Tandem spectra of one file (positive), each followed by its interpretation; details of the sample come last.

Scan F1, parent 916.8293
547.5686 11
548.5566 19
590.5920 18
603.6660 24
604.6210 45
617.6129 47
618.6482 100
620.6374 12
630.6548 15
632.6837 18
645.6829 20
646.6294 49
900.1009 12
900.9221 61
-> Best ion formula, uncertain: C58H110NO6+. tR 1715 s.

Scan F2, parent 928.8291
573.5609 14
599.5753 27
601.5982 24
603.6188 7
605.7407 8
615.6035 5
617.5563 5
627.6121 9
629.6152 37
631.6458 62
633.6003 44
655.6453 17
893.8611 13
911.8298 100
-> Composition C59H110NO6+; not identified further. tR 1716 s.

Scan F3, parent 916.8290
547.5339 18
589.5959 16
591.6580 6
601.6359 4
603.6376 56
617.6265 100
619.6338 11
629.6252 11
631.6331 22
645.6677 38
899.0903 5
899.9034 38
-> Composition C58H110NO6+; not identified further. This scan alone may not settle the call. tR 1717 s.

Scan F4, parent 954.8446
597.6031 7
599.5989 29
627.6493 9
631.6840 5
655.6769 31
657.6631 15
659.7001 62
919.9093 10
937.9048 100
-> Best ion formula, uncertain: C61H112NO6+. tR 1718 s.

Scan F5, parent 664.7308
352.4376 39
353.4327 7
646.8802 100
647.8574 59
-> Reads as inorganic or metal-containing ion. tR 1720 s.

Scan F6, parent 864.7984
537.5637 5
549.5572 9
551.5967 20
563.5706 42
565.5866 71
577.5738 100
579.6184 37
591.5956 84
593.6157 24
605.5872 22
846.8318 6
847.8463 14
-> Best ion formula, uncertain: C54H106NO6+. This scan alone may not settle the call. tR 1721 s.

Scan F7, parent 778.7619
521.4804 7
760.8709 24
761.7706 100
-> Best ion formula, uncertain: C50H100NO4+. This scan alone may not settle the call. Much of the strong signal is not assigned to this ion. tR 1721 s.

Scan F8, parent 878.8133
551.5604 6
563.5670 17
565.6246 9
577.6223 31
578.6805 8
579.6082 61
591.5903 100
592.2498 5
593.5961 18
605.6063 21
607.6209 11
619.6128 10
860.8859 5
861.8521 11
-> Composition C55H108NO6+; not identified further. Likely class: Glycerolipids. This scan alone may not settle the call. tR 1722 s.
Assigned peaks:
- m/z 579.6082 C39H79O2+
- m/z 565.6246 C39H81O+

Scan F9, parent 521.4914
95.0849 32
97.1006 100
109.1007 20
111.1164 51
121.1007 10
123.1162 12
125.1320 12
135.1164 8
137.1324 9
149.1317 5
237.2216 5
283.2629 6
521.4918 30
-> Formula candidates: C34H65O3+ 0.86. Under C34H65O3+: assigned ions: 283.2629 C18H35O2+, 237.2216 C16H29O+, 149.1317 C11H17+, 137.1324 C10H17+, 135.1164 C10H15+, 125.1320 C9H17+, 123.1162 C9H15+, 121.1007 C9H13+, 111.1164 C8H15+, 109.1007 C8H13+, 97.1006 C7H13+, 95.0849 C7H11+. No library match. tR 1722 s.

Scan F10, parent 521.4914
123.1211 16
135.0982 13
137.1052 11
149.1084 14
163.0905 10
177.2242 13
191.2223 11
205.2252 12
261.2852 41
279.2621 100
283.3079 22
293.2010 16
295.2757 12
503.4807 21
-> Neutral losses: H2O to 503.4807. Formula: undetermined. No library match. tR 1723 s.

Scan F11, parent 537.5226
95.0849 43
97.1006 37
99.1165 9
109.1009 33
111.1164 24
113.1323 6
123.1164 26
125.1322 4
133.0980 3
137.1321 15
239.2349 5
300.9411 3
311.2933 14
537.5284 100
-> Formula candidates: C35H69O3+ 0.88. Top candidate: [M+H]+ of C35H68O3. Under C35H69O3+: fragment formulas: 311.2933 C20H39O2+, 137.1321 C10H17+, 125.1322 C9H17+, 123.1164 C9H15+, 113.1323 C8H17+, 111.1164 C8H15+, 109.1009 C8H13+, 99.1165 C7H15+, 97.1006 C7H13+, 95.0849 C7H11+. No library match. tR 1723 s.

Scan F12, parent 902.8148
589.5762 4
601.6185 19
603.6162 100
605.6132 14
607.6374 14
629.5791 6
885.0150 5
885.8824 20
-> Composition C57H108NO6+; not identified further. This scan alone may not settle the call. tR 1724 s.

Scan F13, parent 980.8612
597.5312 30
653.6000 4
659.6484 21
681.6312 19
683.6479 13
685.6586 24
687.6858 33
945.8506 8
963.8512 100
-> Composition C63H114NO6+; not identified further. tR 1725 s.

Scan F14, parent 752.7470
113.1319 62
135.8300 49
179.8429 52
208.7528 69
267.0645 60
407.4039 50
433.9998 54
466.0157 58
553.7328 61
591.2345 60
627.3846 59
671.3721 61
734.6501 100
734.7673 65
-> Best ion formula, uncertain: C48H98NO4+. This scan alone may not settle the call. tR 1725 s.

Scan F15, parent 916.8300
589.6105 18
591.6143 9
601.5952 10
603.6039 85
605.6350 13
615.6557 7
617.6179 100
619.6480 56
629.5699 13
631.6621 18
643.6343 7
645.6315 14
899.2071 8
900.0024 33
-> Best ion formula, uncertain: C58H110NO6+. tR 1726 s.

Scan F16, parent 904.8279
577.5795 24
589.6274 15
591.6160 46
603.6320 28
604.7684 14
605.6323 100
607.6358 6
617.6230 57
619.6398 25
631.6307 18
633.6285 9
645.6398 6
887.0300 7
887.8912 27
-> Best ion formula, uncertain: C57H110NO6+. tR 1727 s.

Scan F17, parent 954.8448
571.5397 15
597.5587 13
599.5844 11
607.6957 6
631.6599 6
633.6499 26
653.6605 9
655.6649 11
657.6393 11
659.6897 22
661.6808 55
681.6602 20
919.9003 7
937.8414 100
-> Best ion formula, uncertain: C61H112NO6+. tR 1728 s.
Assigned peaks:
- m/z 937.8414 C61H111NO5+•
- m/z 661.6808 C45H89O2+
- m/z 657.6393 C41H85O5+
- m/z 653.6605 C46H85O+
- m/z 633.6499 C43H85O2+
- m/z 597.5587 C41H73O2+

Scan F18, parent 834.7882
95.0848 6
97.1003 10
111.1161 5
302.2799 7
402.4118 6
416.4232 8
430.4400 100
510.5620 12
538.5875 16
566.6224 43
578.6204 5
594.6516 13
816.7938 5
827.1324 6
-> Tentatively the lipid Cer 53:2;O4 (C53H103NO5, [M+H]+). tR 1729 s.
Assigned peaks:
- m/z 594.6516 C40H84NO+
- m/z 578.6204 C39H80NO+
- m/z 566.6224 C38H80NO+
- m/z 510.5620 C34H72NO+
- m/z 430.4400 C30H56N+
- m/z 416.4232 C29H54N+
- m/z 111.1161 C8H15+
- m/z 97.1003 C7H13+
- m/z 95.0848 C7H11+

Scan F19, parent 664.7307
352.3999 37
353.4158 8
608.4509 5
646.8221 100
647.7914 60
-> Reads as inorganic or metal-containing ion. This scan alone may not settle the call. tR 1730 s.

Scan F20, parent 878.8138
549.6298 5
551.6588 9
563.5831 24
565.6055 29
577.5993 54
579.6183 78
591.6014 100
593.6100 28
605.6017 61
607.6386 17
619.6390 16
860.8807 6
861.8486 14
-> Best ion formula, uncertain: C55H108NO6+. tR 1732 s.

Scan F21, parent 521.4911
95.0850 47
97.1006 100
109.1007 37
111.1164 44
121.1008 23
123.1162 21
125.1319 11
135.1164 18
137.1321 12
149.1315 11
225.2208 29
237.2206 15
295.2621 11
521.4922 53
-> Formula candidates: C34H65O3+ 0.88. Under C34H65O3+: assigned ions: 295.2621 C19H35O2+, 237.2206 C16H29O+, 225.2208 C15H29O+, 149.1315 C11H17+, 137.1321 C10H17+, 135.1164 C10H15+, 125.1319 C9H17+, 123.1162 C9H15+, 121.1008 C9H13+, 111.1164 C8H15+, 109.1007 C8H13+, 97.1006 C7H13+, 95.0850 C7H11+. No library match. tR 1732 s.

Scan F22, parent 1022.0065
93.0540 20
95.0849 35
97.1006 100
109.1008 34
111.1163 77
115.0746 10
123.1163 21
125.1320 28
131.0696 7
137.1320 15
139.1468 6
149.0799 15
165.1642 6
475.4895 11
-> Tentatively CC1CCCCCCCCCCCCOCC(CO)OCCCCCCCCCCCCC(C)CCC(C)CCCCCCCCCCCCOCC(CO)OCCCCCCCCCCCCC(C)CC1 (C66H132O6, [M+H]+). tR 1732 s.
Chance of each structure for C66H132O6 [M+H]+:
- CC1CCCCCCCCCCCCOCC(CO)OCCCCCCCCCCCCC(C)CCC(C)CCCCCCCCCCCCOCC(CO)OCCCCCCCCCCCCC(C)CC1 (52%)
- none of these (48%)
Assigned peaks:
- m/z 165.1642 C12H21+
- m/z 149.0799 C6H13O4+
- m/z 137.1320 C10H17+
- m/z 131.0696 C6H11O3+
- m/z 125.1320 C9H17+
- m/z 123.1163 C9H15+
- m/z 115.0746 C6H11O2+
- m/z 111.1163 C8H15+
- m/z 109.1008 C8H13+
- m/z 97.1006 C7H13+
- m/z 95.0849 C7H11+
- m/z 93.0540 C3H9O3+

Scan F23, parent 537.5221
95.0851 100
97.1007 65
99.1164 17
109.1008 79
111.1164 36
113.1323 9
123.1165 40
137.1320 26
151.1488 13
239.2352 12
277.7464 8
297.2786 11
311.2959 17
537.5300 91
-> Best ion formula, uncertain: C35H69O3+. This scan alone may not settle the call. tR 1732 s.
Assigned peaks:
- m/z 297.2786 C19H37O2+
- m/z 239.2352 C16H31O+
- m/z 137.1320 C10H17+
- m/z 123.1165 C9H15+
- m/z 113.1323 C8H17+
- m/z 111.1164 C8H15+
- m/z 109.1008 C8H13+
- m/z 99.1164 C7H15+
- m/z 97.1007 C7H13+
- m/z 95.0851 C7H11+

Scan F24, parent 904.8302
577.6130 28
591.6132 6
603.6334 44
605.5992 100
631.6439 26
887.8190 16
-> Best ion formula, uncertain: C57H110NO6+. tR 1736 s.

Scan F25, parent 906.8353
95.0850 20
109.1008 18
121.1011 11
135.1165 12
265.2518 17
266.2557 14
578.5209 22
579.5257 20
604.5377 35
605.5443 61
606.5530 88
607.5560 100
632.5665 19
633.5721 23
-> Best ion formula, uncertain: C57H110NO6+. What was isolated is the M+2 isotope of that ion. tR 1736 s.

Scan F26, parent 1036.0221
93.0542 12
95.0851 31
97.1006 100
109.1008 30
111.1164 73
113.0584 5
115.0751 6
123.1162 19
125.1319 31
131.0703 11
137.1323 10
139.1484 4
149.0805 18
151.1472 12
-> Small ions: 151.1472 C11H19+, 137.1323 C10H17+, 131.0703 C6H11O3+, 125.1319 C9H17+, 123.1162 C9H15+, 115.0751 C6H11O2+, 111.1164 C8H15+, 109.1008 C8H13+, 97.1006 C7H13+, 95.0851 C7H11+, 93.0542 C3H9O3+. Formula: undetermined. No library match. tR 1737 s.

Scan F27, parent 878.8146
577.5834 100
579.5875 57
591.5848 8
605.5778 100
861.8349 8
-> Best ion formula, uncertain: C55H108NO6+. This scan alone may not settle the call. tR 1742 s.

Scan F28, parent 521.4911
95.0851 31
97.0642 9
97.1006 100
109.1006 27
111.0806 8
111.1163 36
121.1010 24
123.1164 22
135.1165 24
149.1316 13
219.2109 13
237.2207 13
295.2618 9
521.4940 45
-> Formula candidates: C34H65O3+ 0.86. Under C34H65O3+: assigned ions: 295.2618 C19H35O2+, 237.2207 C16H29O+, 219.2109 C16H27+, 149.1316 C11H17+, 135.1165 C10H15+, 123.1164 C9H15+, 121.1010 C9H13+, 111.1163 C8H15+, 111.0806 C7H11O+, 109.1006 C8H13+, 97.1006 C7H13+, 97.0642 C6H9O+, 95.0851 C7H11+. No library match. tR 1742 s.

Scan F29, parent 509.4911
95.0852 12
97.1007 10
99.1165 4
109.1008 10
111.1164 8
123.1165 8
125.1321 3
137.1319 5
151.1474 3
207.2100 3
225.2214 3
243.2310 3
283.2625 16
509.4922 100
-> Best ion formula, uncertain: C33H65O3+. tR 1742 s.
Assigned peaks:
- m/z 509.4922 C33H65O3+ precursor
- m/z 283.2625 C18H35O2+
- m/z 243.2310 C15H31O2+
- m/z 225.2214 C15H29O+
- m/z 207.2100 C15H27+
- m/z 151.1474 C11H19+
- m/z 137.1319 C10H17+
- m/z 125.1321 C9H17+
- m/z 123.1165 C9H15+
- m/z 111.1164 C8H15+
- m/z 109.1008 C8H13+
- m/z 99.1165 C7H15+
- m/z 97.1007 C7H13+
- m/z 95.0852 C7H11+

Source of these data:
Source given for the study: soil microbial community
Acquired on: LTQ Orbitrap Velos Pro
Study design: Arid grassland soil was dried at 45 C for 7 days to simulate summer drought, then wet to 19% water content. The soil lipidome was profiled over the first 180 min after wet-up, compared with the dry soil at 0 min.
This injection: treatment: rewetting with water to 19% gravimetric water; material: arid grassland soil; time: 180 min after wet-up; method: LC-MS/MS positive mode, reversed-phase lipidomics
Title: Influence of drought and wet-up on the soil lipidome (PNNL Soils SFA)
